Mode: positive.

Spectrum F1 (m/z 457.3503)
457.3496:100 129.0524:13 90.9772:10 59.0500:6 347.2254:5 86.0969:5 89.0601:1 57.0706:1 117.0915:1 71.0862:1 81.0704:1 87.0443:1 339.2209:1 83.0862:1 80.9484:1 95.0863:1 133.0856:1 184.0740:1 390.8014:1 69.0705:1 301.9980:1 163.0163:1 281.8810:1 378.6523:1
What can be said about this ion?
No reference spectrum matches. No confident formula. Fragments with one fitting formula: 117.0915 C6H13O2+, 89.0601 C4H9O2+, 87.0443 C4H7O2+, 86.0969 C5H12N+, 83.0862 C6H11+, 81.0704 C6H9+, 71.0862 C5H11+, 57.0706 C4H9+. Elutes at 4210 s.

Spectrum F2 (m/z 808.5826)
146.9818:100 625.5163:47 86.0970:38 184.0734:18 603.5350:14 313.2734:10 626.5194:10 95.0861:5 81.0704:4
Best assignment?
Peaks explained: 146.9818 C2H5NaO4P+, 95.0861 C7H11+, 86.0970 C5H12N+. Likely formula C44H84NO8P ([M+Na]+, ion C44H84NNaO8P+). Elutes at 4210 s.

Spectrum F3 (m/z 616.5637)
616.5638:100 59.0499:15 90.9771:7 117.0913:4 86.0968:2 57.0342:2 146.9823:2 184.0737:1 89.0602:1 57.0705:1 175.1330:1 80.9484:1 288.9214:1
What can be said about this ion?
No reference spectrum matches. No confident formula. Fragments with one fitting formula: 117.0913 C6H13O2+, 89.0602 C4H9O2+, 86.0968 C5H12N+, 57.0705 C4H9+, 57.0342 C3H5O+. Elutes at 4212 s.

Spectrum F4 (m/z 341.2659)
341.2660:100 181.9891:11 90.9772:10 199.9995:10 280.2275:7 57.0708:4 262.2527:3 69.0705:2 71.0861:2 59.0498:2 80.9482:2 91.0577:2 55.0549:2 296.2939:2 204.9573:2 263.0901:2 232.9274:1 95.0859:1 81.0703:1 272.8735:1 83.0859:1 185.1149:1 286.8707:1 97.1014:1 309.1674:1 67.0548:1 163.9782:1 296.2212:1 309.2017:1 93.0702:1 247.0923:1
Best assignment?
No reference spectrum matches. No confident formula. Fragments with one fitting formula: 97.1014 C7H13+, 95.0859 C7H11+, 83.0859 C6H11+, 81.0703 C6H9+, 71.0861 C5H11+, 69.0705 C5H9+, 59.0498 C3H7O+, 55.0549 C4H7+. Elutes at 4212 s.

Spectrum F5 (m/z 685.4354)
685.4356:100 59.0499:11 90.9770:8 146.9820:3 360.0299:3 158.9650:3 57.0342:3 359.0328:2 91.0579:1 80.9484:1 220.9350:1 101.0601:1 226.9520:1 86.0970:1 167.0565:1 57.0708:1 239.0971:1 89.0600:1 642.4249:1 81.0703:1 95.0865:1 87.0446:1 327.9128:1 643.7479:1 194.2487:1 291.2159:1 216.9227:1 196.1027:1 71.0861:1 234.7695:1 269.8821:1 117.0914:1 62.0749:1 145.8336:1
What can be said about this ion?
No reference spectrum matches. No confident formula. Fragments with one fitting formula: 167.0565 C6H7N4O2+, 101.0601 C5H9O2+, 89.0600 C4H9O2+, 87.0446 C4H7O2+, 86.0970 C5H12N+, 81.0703 C6H9+, 71.0861 C5H11+, 57.0342 C3H5O+. Elutes at 4217 s.

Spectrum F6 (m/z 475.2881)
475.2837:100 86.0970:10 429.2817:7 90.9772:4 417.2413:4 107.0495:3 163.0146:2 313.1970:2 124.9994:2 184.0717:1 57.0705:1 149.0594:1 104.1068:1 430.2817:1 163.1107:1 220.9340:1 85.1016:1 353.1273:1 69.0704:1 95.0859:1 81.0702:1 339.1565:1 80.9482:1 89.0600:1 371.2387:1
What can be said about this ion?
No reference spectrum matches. No confident formula. Fragments with one fitting formula: 107.0495 C7H7O+, 104.1068 C5H14NO+, 95.0859 C7H11+, 86.0970 C5H12N+, 85.1016 C6H13+, 81.0702 C6H9+, 69.0704 C5H9+, 57.0705 C4H9+. Elutes at 4217 s.

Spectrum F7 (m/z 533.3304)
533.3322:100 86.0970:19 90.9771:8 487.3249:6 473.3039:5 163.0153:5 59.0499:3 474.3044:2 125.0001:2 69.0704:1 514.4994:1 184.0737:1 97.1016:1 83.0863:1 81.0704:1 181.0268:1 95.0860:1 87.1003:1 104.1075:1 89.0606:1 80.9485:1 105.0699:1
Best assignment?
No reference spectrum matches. No confident formula. Fragments with one fitting formula: 104.1075 C5H14NO+, 97.1016 C7H13+, 95.0860 C7H11+, 86.0970 C5H12N+, 83.0863 C6H11+, 81.0704 C6H9+, 69.0704 C5H9+. Elutes at 4218 s.

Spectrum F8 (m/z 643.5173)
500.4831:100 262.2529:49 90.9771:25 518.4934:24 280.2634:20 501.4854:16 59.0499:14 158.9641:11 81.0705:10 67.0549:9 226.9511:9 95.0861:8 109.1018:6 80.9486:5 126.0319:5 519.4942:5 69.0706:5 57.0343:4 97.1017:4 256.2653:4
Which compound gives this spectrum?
Main product ions: 518.4934 C34H64NO2+, 500.4831 C34H62NO+, 262.2529 C18H32N+. Tentatively CCCCCCCCCC=CCCC=CC(O)C(COP(=O)(O)CCN)NC(=O)CCCCCCCCCCCCCCC or a related isomer (C36H71N2O5P, [M+H]+). Elutes at 4225 s.
Ranked candidates for C36H71N2O5P [M+H]+: CCCCCCCCCC=CCCC=CC(O)C(COP(=O)(O)CCN)NC(=O)CCCCCCCCCCCCCCC (16%); something else (84%)

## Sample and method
Organism or sample type: Vulcanidas insolatus
Instrument: Q Exactive
Preparation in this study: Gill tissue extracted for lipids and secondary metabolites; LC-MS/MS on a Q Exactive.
Material: gill tissue
Dataset: Bathymodiolus comp
